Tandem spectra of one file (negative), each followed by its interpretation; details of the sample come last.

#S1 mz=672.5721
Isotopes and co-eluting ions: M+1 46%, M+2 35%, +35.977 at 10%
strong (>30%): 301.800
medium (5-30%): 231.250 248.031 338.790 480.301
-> Ion formula C40H79ClNO4-; adduct and structure open. This ion alone may not settle the call. Some main peaks are unassigned, so the spectrum may be mixed. Observed at 462 s. Energy setting: 40.

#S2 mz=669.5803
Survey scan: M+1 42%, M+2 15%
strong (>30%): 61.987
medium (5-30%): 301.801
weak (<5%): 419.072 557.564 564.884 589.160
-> Likely inorganic or metal-containing ion. (p = 0.65). Observed at 462 s. Energy setting: 40.

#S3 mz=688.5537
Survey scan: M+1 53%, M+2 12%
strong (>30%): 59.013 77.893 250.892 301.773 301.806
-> Likely inorganic or metal-containing ion. (p = 0.65). Observed at 469 s. Energy setting: 40.

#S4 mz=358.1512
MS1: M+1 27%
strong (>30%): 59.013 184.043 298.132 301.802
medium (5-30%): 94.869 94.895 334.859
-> Ion formula probably C16H24NO8-. Some main peaks are unassigned, so the spectrum may be mixed. Observed at 474 s. Energy setting: 40.

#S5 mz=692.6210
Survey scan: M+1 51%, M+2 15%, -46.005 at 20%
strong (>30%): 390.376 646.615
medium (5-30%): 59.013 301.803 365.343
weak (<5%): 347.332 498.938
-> Ion formula C43H82NO5-; adduct and structure open. This scan alone may not settle the call. (p = 0.98). Observed at 482 s. Energy setting: 40.

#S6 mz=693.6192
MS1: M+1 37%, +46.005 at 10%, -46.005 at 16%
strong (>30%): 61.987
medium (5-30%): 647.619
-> Likely inorganic or metal-containing ion. (p = 0.80). Observed at 486 s. Energy setting: 40.

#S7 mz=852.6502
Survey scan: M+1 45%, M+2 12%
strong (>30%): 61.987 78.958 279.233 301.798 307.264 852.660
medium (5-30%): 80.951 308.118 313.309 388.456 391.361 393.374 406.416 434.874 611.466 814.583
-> Ion formula C49H91NO8P-; adduct and structure open. This scan alone may not settle the call. Observed at 490 s. Energy setting: 40.

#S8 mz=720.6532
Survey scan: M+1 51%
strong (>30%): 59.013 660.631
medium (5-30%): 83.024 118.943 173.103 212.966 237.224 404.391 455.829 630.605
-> Neutral losses: C2H4O2 to 660.631. Main product ions: 660.631 C43H82NO3-, 630.605 C38H80NO5-. Ion formula C45H86NO5-; adduct and structure open. Observed at 500 s. Energy setting: 40.

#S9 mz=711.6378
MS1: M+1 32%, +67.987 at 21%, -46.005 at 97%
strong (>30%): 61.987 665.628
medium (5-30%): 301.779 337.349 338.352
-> Ion formula probably C43H84NO6-. What was isolated is the M+1 isotope of that ion. Observed at 501 s. Energy setting: 40.

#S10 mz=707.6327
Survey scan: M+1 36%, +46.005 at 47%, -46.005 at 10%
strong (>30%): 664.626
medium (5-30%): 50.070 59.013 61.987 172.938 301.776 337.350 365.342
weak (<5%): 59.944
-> Neutral losses: HNCO to 664.626. Tentative formulas, best first: C43H83N2O5- (score 0.27, explains 39%). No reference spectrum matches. Observed at 504 s. Energy setting: 40.

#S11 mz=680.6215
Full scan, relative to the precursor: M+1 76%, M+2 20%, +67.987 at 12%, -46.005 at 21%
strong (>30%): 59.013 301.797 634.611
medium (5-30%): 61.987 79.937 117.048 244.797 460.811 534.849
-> Ion formula C42H82NO5-; adduct and structure open. This scan alone may not settle the call. Some main peaks are unassigned, so the spectrum may be mixed. Observed at 505 s. Energy setting: 40.

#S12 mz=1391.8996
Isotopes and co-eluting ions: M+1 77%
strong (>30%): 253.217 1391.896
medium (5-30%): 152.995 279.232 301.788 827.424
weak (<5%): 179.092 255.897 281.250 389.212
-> Ion formula probably C75H134NaO17P2-. This ion alone may not settle the call. (p = 0.76). Observed at 506 s. Energy setting: 40.

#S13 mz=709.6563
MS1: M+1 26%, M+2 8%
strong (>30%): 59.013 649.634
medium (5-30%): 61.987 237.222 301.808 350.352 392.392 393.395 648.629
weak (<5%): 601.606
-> Neutral losses: C2H4O2 to 649.634. Ion formula C44H86NO5-; adduct and structure open. What was isolated is the M+1 isotope of that ion. Observed at 517 s. Energy setting: 40.

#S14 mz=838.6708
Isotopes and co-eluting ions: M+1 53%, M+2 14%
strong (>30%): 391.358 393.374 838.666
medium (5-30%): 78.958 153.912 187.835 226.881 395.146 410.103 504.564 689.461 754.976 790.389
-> Peaks explained: 393.374 C26H49O2-, 391.358 C26H47O2-, 78.958 O3P-. Ion formula probably C49H93NO7P-. (p = 0.59). Observed at 530 s. Energy setting: 40.

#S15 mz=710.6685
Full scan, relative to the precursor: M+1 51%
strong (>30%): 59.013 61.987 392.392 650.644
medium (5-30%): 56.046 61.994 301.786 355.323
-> Neutral losses: C2H4O2 to 650.644. Ion formula C44H88NO5-; adduct and structure open. Observed at 532 s. Energy setting: 40.

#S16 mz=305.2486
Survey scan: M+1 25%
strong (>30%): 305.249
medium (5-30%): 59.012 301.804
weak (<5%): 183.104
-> Ion formula probably C20H33O2-. This scan alone may not settle the call. Observed at 533 s. Energy setting: 40.

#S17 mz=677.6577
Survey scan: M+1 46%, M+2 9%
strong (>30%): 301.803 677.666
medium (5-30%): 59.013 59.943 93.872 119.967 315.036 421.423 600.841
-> Likely inorganic or metal-containing ion. (p = 0.65). Observed at 555 s. Energy setting: 40.

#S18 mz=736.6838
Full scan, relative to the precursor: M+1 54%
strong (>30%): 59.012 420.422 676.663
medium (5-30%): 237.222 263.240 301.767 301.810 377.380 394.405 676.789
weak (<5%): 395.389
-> Ion formula C46H90NO5-; adduct and structure open. Observed at 557 s. Energy setting: 40.

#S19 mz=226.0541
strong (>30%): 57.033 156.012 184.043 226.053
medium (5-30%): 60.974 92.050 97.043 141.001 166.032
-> Neutral losses: C2H2O to 184.043, C2H4O2 to 166.032. No confident formula. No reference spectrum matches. Observed at 571 s. Energy setting: 40.

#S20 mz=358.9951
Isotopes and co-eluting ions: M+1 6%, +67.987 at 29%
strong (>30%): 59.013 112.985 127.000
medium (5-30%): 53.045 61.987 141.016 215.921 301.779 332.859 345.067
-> Probably not a sample metabolite as such: salt cluster ion, C8H9O8F3Na3-. (p = 0.96). Observed at 622 s. Energy setting: 40.

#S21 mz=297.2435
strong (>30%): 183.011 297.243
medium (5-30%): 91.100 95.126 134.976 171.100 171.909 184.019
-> Ion formula C18H33O3-; adduct and structure open. This scan alone may not settle the call. The spectrum may be mixed. Observed at 625 s. Energy setting: 40.

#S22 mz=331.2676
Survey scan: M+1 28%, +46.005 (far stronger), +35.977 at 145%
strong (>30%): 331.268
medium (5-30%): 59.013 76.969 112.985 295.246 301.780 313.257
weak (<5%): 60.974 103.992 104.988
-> Neutral losses: H2O to 313.257, 2 H2O to 295.246. No confident formula. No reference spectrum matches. Observed at 643 s. Energy setting: 40.

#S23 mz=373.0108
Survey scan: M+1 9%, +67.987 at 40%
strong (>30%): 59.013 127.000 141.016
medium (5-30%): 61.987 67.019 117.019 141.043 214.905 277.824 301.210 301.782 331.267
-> No confident formula. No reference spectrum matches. Observed at 649 s. Energy setting: 40.

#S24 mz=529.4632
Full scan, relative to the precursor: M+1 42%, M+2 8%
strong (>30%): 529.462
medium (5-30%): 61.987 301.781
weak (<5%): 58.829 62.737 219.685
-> Ion formula probably C35H61O3-. This scan alone may not settle the call. Observed at 683 s. Energy setting: 40.

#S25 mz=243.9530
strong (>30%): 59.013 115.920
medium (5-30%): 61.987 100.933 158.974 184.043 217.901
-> Likely inorganic or metal-containing ion. (p = 0.80). Observed at 684 s. Energy setting: 40.

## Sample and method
Organism or sample type: Homo sapiens
Instrument: Thermo Q Exactive HF hybrid Orbitrap
Strain: A549
Treatment: mock infection (DMEM only)
Time: 4 days
Material: A549 cells
Project: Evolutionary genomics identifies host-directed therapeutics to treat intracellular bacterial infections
